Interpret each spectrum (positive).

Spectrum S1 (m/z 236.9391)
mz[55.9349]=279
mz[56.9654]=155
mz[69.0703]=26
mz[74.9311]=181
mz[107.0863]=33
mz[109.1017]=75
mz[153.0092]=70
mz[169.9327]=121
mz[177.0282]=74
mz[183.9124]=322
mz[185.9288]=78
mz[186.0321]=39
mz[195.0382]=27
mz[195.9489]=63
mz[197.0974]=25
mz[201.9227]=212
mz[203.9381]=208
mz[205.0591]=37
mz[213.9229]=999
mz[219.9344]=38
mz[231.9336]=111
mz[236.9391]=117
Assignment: Reads as inorganic or metal-containing ion. (p = 0.80). Retention time: 11.2 min.

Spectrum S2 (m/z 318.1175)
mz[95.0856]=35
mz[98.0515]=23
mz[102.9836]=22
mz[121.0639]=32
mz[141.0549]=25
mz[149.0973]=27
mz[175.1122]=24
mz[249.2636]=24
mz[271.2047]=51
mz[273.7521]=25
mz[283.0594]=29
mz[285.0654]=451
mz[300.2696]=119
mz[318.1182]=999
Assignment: Fragments with one fitting formula: 141.0549 C7H9O3+, 95.0856 C7H11+. Retention time: 11.0 min.

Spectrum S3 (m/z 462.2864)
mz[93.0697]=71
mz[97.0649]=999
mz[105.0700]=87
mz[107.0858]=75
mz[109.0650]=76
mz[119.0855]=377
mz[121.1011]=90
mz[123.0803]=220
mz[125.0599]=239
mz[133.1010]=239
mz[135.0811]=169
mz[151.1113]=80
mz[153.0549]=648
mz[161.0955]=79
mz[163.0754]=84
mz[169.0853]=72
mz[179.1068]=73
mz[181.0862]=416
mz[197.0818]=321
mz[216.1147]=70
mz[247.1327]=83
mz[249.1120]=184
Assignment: Fragments with one fitting formula: 153.0549 C8H9O3+, 135.0811 C9H11O+, 133.1010 C10H13+, 125.0599 C7H9O2+, 121.1011 C9H13+, 119.0855 C9H11+, 109.0650 C7H9O+, 107.0858 C8H11+, 105.0700 C8H9+, 97.0649 C6H9O+, 93.0697 C7H9+. Formula candidates: C26H40NO6+ (100% of fragment height). Retention time: 11.1 min.

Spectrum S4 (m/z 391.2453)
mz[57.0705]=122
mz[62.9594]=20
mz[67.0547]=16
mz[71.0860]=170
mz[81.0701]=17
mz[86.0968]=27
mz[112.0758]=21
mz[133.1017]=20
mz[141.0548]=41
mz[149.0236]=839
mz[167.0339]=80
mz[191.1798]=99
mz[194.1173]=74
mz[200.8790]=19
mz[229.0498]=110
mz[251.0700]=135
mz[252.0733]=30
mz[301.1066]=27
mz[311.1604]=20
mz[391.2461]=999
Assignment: Tentative composition C21H36NaO5+. The call may need more than this one scan. (p = 0.59). Retention time: 11.1 min.
Ranked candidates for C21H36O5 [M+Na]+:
1,2r-diacetoxy-4r-hydroxy-n-heptadeca-16-yne, C#CCCCCCCCCCCCC(O)CC(COC(C)=O)OC(C)=O 5%
[(2R,4R)-2-acetyloxy-1-hydroxyheptadec-16-yn-4-yl] acetate, C#CCCCCCCCCCCCC(CC(CO)OC(C)=O)OC(C)=O 5%
none of these 90%
Peak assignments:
391.2461: C21H36NaO5+ (precursor)
191.1798: C14H23+
167.0339: C8H7O4+
149.0236: C8H5O3+
141.0548: C7H9O3+
71.0860: C5H11+
57.0705: C4H9+

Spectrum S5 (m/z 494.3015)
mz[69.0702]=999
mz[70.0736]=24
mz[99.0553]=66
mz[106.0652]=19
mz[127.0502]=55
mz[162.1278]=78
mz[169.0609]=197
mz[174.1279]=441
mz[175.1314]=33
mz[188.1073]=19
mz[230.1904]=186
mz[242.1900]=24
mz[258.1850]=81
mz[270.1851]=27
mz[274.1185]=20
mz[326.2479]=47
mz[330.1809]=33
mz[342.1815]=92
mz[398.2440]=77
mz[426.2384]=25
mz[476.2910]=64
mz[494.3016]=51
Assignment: Tentatively C=CC(C)(C)C(=O)Nc1c(CC=C(C)C)cc(CC=C(C)C)cc1C(=O)CC1NC(=O)C(C)NC1=O or a related isomer (C29H39N3O4, [M+H]+). Likely class: Organooxygen compounds. (p = 0.59). Retention time: 11.0 min.
Ranked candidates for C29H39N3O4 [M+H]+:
C=CC(C)(C)C(=O)Nc1c(CC=C(C)C)cc(CC=C(C)C)cc1C(=O)CC1NC(=O)C(C)NC1=O 59%
none of these 41%
Peak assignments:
494.3016: C29H40N3O4+ (precursor)
476.2910: C29H38N3O3+ loss of H2O
398.2440: C23H32N3O3+ loss of C6H8O
342.1815: C19H24N3O3+ loss of C10H16O
326.2479: C22H32NO+ loss of C7H8N2O3
258.1850: C17H24NO+
230.1904: C16H24N+
174.1279: C12H16N+
169.0609: C7H9N2O3+
162.1278: C11H16N+
127.0502: C5H7N2O2+
99.0553: C4H7N2O+
69.0702: C5H9+

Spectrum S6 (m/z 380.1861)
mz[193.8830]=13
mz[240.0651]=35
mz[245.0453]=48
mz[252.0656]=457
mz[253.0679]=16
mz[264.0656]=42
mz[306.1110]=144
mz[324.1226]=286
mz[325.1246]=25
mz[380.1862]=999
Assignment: Likely formula C23H25NO4 ([M+H]+, ion C23H26NO4+). Likely class: Quinolines and derivatives. (p = 0.89). Retention time: 11.1 min.
Peak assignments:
380.1862: C23H26NO4+ (precursor)
324.1226: C19H18NO4+ loss of C4H8
264.0656: C16H10NO3+ loss of C7H16O
252.0656: C15H10NO3+ loss of C8H16O
240.0651: C14H10NO3+ loss of C9H16O

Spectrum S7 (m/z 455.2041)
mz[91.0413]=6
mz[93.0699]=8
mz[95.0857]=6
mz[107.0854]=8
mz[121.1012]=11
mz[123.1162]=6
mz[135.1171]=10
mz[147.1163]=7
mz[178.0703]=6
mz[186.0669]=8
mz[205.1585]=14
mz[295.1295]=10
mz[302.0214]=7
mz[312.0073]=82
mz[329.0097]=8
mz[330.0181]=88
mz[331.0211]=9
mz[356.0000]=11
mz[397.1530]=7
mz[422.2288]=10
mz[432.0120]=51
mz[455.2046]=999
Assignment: Composition C24H32NaO7+; not identified further. Another ion of the same compound would help confirm this. Retention time: 11.0 min.

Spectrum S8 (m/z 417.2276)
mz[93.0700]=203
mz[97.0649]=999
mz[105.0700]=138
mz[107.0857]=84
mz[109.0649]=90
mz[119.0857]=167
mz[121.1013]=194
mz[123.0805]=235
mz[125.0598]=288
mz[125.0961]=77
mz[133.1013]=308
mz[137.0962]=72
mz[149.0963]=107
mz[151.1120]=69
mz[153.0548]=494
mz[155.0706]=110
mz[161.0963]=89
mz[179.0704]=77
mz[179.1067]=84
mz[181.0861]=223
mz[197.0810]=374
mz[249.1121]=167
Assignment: Likely formula C24H32O6 ([M+H]+, ion C24H33O6+). (p = 0.76). Retention time: 11.1 min.
Ranked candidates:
Verrucosidin, COc1c(C)c(C2(C)OC2C(C)=CC(C)=CC2(C)OC(C)C3(C)OC23)oc(=O)c1C as [M+H]+ 15%
Penicyrone B, COc1c(C)c(C(C)(O)C=C(C)C(O)C(C)=CC2(C)OC(C)C3(C)OC23)oc(=O)c1C as [M+H-H2O]+ 12%
COc1c(C)c(C(C)=CC2(C)OC2C(C)=CC2(C)OC(C)C3(C)OC23)oc(=O)c1C as [M+H]+ (in silico) 4%
Verrucosidinol, COc1c(C)c(C(C)(O)C(O)C(C)=CC(C)=CC2(C)OC(C)C3(C)OC23)oc(=O)c1C as [M+H-H2O]+ 3%
none of these 66%
Peak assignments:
249.1121: C14H17O4+ loss of C10H16O2
197.0810: C10H13O4+
181.0861: C10H13O3+
179.1067: C11H15O2+
179.0704: C10H11O3+
161.0963: C11H13O+
155.0706: C8H11O3+
153.0548: C8H9O3+
151.1120: C10H15O+
149.0963: C10H13O+
137.0962: C9H13O+
133.1013: C10H13+
125.0961: C8H13O+
125.0598: C7H9O2+
123.0805: C8H11O+
121.1013: C9H13+
119.0857: C9H11+
109.0649: C7H9O+
107.0857: C8H11+
105.0700: C8H9+
97.0649: C6H9O+
93.0700: C7H9+

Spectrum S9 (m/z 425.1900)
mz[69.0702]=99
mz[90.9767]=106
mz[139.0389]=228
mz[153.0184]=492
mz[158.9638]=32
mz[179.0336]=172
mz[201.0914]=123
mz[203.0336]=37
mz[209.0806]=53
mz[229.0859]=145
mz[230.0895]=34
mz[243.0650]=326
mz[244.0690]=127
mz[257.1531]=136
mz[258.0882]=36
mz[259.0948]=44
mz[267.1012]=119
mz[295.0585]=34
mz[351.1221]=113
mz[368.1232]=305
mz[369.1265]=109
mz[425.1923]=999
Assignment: Fragments with one fitting formula: 139.0389 C7H7O3+, 69.0702 C5H9+. Retention time: 11.0 min.

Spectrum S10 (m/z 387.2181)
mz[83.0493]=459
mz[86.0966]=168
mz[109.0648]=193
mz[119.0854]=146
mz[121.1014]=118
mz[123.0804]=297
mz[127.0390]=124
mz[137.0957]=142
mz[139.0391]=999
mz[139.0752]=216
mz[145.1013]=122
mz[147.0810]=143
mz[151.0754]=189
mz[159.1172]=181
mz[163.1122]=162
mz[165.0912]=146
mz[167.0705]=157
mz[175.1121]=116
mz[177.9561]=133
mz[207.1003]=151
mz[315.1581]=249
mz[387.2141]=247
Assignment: Fragments with one fitting formula: 163.1122 C11H15O+, 159.1172 C12H15+, 145.1013 C11H13+, 139.0391 C7H7O3+, 127.0390 C6H7O3+, 123.0804 C8H11O+, 121.1014 C9H13+, 119.0854 C9H11+, 109.0648 C7H9O+, 86.0966 C5H12N+, 83.0493 C5H7O+. Retention time: 11.1 min.

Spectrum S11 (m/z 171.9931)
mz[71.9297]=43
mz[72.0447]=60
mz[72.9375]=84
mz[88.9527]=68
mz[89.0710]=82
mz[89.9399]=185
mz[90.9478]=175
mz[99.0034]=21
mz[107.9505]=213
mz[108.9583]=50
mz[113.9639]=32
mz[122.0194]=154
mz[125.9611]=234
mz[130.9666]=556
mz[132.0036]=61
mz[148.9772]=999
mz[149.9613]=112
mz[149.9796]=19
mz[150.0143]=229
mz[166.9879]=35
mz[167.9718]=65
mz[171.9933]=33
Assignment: Reads as inorganic or metal-containing ion. (p = 0.80). Retention time: 11.1 min.

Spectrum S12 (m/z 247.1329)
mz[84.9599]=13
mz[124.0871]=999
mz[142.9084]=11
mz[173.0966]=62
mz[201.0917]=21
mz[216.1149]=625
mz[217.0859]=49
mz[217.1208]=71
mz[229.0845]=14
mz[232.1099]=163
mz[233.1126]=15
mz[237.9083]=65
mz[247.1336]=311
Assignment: Composition C15H19O3+; not identified further. Retention time: 11.1 min.

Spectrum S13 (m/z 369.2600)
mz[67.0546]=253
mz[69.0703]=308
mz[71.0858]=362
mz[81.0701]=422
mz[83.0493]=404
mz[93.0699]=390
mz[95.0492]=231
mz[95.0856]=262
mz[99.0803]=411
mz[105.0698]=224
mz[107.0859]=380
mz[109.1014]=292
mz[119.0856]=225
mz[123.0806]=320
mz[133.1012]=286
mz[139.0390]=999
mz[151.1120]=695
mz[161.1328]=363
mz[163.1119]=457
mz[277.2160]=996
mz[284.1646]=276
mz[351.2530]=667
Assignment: Tentative composition C19H38NaO5+. Another ion of the same compound would help confirm this. (p = 0.53). Retention time: 11.1 min.
Peak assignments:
277.2160: C18H29O2+ loss of CH9NaO3
163.1119: C11H15O+
161.1328: C12H17+
151.1120: C10H15O+
133.1012: C10H13+
123.0806: C8H11O+
119.0856: C9H11+
109.1014: C8H13+
107.0859: C8H11+
105.0698: C8H9+
99.0803: C6H11O+
95.0856: C7H11+
95.0492: C6H7O+
93.0699: C7H9+
83.0493: C5H7O+
81.0701: C6H9+
71.0858: C5H11+
69.0703: C5H9+
67.0546: C5H7+

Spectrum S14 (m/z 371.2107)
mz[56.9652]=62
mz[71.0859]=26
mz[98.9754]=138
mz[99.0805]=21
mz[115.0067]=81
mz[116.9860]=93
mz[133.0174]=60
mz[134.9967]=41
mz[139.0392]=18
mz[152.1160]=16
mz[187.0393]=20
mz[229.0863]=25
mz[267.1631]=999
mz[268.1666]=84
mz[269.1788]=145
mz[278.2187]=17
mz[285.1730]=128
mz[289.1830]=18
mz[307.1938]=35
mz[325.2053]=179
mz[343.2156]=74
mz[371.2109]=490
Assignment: Precursor loses CH2O2 to 325.2053. Formula candidates: C17H31N4O3S+ (77% of fragment height); C16H37O5P2+ (84% of fragment height). Retention time: 11.1 min.

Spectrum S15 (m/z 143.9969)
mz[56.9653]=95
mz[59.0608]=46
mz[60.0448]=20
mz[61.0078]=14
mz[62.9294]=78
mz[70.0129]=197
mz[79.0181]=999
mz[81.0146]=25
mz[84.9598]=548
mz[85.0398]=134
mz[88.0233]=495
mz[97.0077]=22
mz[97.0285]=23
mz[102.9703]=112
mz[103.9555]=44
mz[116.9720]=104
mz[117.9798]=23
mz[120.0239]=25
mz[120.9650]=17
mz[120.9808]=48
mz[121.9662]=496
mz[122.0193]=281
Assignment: Fragments with one fitting formula: 79.0181 C5H3O+. Retention time: 11.2 min.

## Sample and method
Acquired on: Q-Exactive plus
Study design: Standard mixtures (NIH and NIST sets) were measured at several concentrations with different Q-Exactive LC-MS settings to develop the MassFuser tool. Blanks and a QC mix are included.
Sample metadata: method: MS1 resolution 17K, TOP8; run type: standard; dose: concentration level 1; material: NIH standard mixture
Dataset: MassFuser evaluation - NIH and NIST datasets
